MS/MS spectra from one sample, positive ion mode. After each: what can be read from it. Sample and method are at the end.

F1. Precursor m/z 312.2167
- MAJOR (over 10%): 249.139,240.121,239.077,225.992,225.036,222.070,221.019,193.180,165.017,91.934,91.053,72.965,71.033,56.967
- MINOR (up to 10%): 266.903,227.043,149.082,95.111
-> Tentative composition C17H30NO4+. This scan alone may not settle the call. Some main peaks are unassigned, so the spectrum may be mixed. It comes off at 1966 s.

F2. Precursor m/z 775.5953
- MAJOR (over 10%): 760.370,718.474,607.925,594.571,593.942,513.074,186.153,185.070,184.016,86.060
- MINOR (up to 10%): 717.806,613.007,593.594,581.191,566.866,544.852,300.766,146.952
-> Probably PC 34:2, C42H80NO8P, as [M+NH4]+. It comes off at 1965 s.
Fragment ions: m/z 86.060 C4H8NO+; m/z 184.016 C7H7NO3P+; m/z 185.070 C11H9N2O+; m/z 593.594 C38H77N2O2+

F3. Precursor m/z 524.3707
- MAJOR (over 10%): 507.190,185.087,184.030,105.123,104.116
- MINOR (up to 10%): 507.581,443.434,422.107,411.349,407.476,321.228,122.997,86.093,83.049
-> Tentative composition C26H55NO7P+. Some main peaks are unassigned, so the spectrum may be mixed. It comes off at 1973 s.

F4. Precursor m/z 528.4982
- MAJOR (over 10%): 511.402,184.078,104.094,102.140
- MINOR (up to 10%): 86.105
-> Tentative composition C32H66NO4+. This scan alone may not settle the call. Some main peaks are unassigned, so the spectrum may be mixed. It comes off at 1969 s.

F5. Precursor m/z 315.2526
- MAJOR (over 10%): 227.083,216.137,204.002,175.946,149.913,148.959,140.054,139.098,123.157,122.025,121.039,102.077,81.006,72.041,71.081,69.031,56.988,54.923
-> Tentative composition C18H35O4+. This scan alone may not settle the call. Some main peaks are unassigned, so the spectrum may be mixed. It comes off at 1970 s.

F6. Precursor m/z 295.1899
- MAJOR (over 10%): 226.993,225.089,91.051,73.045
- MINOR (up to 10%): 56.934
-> Likely siloxane background ion. This scan alone may not settle the call. It comes off at 1968 s.

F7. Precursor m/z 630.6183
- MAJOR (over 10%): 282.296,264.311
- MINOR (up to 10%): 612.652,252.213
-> Ion formula C42H80NO2+; adduct and structure open. This scan alone may not settle the call. Some main peaks are unassigned, so the spectrum may be mixed. It comes off at 1971 s.

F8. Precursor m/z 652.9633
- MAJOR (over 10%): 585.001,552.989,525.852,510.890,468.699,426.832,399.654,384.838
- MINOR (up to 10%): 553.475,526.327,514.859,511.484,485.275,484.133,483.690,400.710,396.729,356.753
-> Likely inorganic or metal-containing ion. It comes off at 1971 s.

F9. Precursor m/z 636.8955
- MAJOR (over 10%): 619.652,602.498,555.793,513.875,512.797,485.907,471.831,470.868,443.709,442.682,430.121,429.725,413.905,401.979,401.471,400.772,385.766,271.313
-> Likely inorganic or metal-containing ion. It comes off at 1971 s.

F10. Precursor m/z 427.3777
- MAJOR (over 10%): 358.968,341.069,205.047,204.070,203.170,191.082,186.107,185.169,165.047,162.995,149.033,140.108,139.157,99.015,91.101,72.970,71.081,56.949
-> Ion formula C26H51O4+; adduct and structure open. This scan alone may not settle the call. Some main peaks are unassigned, so the spectrum may be mixed. It comes off at 1969 s.

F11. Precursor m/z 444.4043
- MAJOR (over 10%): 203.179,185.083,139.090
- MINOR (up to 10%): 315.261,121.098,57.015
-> Tentative composition C26H54NO4+. This scan alone may not settle the call. It comes off at 1973 s.
Fragment ions: m/z 203.179 C15H23+

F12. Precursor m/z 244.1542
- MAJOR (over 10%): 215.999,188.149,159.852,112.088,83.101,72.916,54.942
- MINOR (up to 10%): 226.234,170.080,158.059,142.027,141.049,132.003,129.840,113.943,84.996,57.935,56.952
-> Tentative composition C12H22NO4+. Some main peaks are unassigned, so the spectrum may be mixed. It comes off at 1971 s.

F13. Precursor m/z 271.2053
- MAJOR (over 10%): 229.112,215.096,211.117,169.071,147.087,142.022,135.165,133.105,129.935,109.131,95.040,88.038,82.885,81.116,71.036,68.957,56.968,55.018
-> Unknown. It comes off at 1966 s.

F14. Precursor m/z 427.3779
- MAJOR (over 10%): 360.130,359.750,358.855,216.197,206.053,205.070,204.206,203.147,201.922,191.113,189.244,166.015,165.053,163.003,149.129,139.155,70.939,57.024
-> Ion formula C26H51O4+; adduct and structure open. This scan alone may not settle the call. Some main peaks are unassigned, so the spectrum may be mixed. It comes off at 1971 s.

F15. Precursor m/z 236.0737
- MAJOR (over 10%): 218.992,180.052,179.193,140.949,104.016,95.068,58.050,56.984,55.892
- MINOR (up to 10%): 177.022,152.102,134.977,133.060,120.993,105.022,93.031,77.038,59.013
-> Unknown. It comes off at 1972 s.

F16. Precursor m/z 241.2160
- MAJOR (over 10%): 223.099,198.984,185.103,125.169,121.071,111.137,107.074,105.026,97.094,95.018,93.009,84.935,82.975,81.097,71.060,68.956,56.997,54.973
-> Tentative composition C15H29O2+. Some main peaks are unassigned, so the spectrum may be mixed. It comes off at 1971 s.

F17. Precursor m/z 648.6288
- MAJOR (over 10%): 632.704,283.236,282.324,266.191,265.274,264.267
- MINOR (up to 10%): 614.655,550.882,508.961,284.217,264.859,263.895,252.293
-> Tentative composition C42H82NO3+. It comes off at 1973 s.

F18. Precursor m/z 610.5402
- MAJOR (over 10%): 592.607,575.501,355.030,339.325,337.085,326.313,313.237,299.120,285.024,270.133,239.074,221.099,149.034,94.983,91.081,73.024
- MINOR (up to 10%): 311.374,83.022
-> Tentative composition C37H72NO5+. It comes off at 1973 s.

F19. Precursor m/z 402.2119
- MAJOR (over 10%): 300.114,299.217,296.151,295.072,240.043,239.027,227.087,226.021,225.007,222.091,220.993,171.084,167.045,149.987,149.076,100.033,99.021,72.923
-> Likely siloxane background ion. This scan alone may not settle the call. It comes off at 1970 s.

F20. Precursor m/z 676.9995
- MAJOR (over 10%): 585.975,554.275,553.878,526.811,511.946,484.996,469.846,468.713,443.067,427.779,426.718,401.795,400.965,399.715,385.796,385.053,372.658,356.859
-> Likely inorganic or metal-containing ion. It comes off at 1969 s.

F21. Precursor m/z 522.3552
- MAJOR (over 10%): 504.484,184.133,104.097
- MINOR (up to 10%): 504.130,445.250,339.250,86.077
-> Tentative composition C26H53NO7P+. This scan alone may not settle the call. It comes off at 1973 s.
Fragment ions: m/z 184.133 C10H18NO2+

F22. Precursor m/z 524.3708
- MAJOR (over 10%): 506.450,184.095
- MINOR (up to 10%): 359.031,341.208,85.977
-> Ion formula C26H55NO7P+; adduct and structure open. This scan alone may not settle the call. It comes off at 1971 s.

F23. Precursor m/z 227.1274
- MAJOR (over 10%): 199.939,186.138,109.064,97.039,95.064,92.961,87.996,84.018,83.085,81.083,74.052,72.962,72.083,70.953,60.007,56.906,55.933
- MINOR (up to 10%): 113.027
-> Ion formula C12H19O4+; adduct and structure open. This scan alone may not settle the call. Some main peaks are unassigned, so the spectrum may be mixed. It comes off at 1965 s.

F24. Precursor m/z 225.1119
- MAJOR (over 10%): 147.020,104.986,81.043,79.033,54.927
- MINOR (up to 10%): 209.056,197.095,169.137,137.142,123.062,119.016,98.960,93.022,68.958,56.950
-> Ion formula C12H17O4+; adduct and structure open. This scan alone may not settle the call. It comes off at 1966 s.

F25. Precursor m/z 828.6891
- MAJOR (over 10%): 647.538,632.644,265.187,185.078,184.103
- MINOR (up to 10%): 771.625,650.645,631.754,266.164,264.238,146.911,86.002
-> Tentative composition C48H94NO9+. This scan alone may not settle the call. Some main peaks are unassigned, so the spectrum may be mixed. It comes off at 1968 s.

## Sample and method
Species: Homo sapiens
MS platform: Orbitrap Eclipse
Preparation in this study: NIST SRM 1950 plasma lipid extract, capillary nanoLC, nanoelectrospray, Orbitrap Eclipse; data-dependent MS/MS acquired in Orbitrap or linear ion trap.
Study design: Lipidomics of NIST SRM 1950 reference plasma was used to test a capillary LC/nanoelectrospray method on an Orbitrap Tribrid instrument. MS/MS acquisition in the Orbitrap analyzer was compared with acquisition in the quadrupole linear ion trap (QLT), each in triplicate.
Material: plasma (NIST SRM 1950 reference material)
Method: MS/MS in quadrupole linear ion trap
Study: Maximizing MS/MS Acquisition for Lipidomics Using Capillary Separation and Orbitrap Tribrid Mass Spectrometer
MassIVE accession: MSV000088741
